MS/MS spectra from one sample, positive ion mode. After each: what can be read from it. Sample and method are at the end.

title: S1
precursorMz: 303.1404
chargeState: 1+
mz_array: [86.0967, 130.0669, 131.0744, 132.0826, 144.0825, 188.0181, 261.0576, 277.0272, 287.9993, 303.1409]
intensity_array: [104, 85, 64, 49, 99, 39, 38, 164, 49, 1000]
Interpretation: Small ions: 86.0967 C5H12N+. Possible markers: 86.0967 (leucine or isoleucine immonium). Formula: undetermined. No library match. Elutes at 63 s.

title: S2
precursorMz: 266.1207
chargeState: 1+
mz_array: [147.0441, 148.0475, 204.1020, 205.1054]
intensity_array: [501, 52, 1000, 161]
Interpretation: Likely formula C14H20NO2S ([M]+, ion C14H20NO2S+). Elutes at 65 s.
Peaks: 147.0441 = C9H7O2+; 204.1020 = C12H14NO2+ loss of C2H6S
Chance of each structure for C14H20NO2S [M]+: C[S+](C)CCCNC(=O)C=Cc1ccc(O)cc1 (in silico) 24%; other 76%

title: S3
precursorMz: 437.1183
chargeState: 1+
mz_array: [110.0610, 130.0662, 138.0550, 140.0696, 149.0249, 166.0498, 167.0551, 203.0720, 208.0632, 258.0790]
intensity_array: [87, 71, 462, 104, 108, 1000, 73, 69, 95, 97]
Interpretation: Ion formula probably C17H22N2NaO10+. Another ion of the same compound would help confirm this. Elutes at 65 s.
Peaks: 110.0610 = C6H8NO+; 130.0662 = C9H8N+; 138.0550 = C7H8NO2+; 166.0498 = C8H8NO3+

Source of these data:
Source: Zea mays
Acquired on: Q-Exactive
Preparation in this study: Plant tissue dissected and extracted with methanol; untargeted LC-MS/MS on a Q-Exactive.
Material: corn plant tissue
Extract: methanol
Treatment: untreated control
Title: Corn-Bacillus Interaction V
Tags: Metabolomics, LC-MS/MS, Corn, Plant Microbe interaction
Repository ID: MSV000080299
